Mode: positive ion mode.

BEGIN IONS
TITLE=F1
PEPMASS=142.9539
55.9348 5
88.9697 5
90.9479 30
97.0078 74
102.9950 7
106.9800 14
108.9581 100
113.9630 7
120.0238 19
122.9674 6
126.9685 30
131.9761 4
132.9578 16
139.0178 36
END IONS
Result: Likely iron adduct ion: FeC2H3N2O2+. Eluted at 0.8 min.

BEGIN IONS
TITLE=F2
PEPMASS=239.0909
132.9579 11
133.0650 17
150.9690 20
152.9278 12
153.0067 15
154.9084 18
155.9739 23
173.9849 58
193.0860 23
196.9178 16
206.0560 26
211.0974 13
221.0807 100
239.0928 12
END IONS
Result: Mass differences fit H2O to 221.0807, CO to 211.0974, CH2O2 to 193.0860. C12H15O5+; most likely C12H14O5 as [M+H]+. No structure assigned. Eluted at 0.8 min.

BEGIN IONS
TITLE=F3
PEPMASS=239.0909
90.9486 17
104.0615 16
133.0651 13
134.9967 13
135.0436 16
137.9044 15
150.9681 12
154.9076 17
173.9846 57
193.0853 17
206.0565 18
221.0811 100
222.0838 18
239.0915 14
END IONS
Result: Mass differences fit H2O to 221.0811, CH2O2 to 193.0853. C12H15O5+; most likely C12H14O5 as [M+H]+. No structure assigned. Eluted at 0.8 min.

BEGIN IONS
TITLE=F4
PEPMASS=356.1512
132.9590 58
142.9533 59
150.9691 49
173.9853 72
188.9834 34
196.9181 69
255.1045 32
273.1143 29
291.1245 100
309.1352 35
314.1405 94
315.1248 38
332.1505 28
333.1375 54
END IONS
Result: Likely iron adduct ion: FeC16H30NO4+. Eluted at 0.8 min.

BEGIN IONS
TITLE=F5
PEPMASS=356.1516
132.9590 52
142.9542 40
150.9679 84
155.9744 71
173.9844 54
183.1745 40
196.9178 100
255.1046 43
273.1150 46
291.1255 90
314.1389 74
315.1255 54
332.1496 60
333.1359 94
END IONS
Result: Likely iron adduct ion: FeC16H30NO4+. Eluted at 0.8 min.

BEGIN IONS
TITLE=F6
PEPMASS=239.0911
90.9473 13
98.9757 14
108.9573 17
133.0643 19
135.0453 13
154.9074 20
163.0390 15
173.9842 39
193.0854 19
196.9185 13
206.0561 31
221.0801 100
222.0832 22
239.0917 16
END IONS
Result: Mass differences fit CH2O2 to 193.0854. C12H15O5+; most likely C12H14O5 as [M+H]+. No structure assigned. Eluted at 0.8 min.

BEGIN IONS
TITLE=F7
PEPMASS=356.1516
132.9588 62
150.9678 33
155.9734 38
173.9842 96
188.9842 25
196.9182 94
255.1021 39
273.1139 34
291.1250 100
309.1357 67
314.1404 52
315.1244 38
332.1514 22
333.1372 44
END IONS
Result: Likely iron adduct ion: FeC16H30NO4+. Eluted at 0.8 min.

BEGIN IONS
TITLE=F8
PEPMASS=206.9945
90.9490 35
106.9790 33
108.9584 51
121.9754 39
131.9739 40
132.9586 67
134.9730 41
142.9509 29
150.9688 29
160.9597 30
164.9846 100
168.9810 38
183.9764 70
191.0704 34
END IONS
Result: Likely inorganic or metal-containing ion. Eluted at 0.8 min.

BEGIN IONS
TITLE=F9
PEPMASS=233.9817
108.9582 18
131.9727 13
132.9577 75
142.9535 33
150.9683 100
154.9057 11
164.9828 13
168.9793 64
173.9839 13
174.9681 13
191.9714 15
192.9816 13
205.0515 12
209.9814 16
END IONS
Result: Likely inorganic or metal-containing ion. Eluted at 0.8 min.

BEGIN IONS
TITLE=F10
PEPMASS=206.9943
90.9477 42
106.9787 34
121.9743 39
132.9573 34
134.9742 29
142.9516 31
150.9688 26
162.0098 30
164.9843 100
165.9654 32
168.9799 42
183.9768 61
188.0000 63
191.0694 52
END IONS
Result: Likely inorganic or metal-containing ion. Eluted at 0.8 min.

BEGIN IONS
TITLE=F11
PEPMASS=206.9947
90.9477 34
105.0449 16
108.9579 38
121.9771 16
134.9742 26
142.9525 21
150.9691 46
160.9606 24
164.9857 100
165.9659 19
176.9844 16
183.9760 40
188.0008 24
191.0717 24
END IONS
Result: Likely inorganic or metal-containing ion. Eluted at 0.9 min.

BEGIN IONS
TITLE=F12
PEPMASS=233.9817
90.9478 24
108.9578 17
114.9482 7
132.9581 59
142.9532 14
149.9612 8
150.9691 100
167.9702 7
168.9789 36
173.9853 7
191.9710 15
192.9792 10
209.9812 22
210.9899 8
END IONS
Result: Likely inorganic or metal-containing ion. Eluted at 0.9 min.

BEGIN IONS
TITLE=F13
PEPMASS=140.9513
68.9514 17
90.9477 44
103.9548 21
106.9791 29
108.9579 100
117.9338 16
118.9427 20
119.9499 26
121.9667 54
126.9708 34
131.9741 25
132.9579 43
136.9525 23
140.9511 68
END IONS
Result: Likely inorganic or metal-containing ion. Eluted at 0.9 min.

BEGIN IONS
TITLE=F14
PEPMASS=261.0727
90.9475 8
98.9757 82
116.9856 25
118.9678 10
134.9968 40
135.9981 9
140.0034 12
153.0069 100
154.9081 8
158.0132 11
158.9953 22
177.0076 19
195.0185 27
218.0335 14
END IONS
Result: The ion is C12H14NaO5+. Another ion of the same compound would help confirm this. Much of the strong signal is not assigned to this ion. Eluted at 0.9 min.

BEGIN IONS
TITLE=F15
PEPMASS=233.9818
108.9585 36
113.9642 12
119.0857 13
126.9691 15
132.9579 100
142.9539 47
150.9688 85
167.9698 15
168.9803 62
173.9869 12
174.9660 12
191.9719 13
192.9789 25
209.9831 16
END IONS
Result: Likely inorganic or metal-containing ion. Eluted at 0.9 min.

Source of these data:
Organism or sample type: Stereospermum acuminatissimum
Study design: Dereplication of iridoid-type compounds in an extract of Stereospermum acuminatissimum using GNPS molecular networking.
Data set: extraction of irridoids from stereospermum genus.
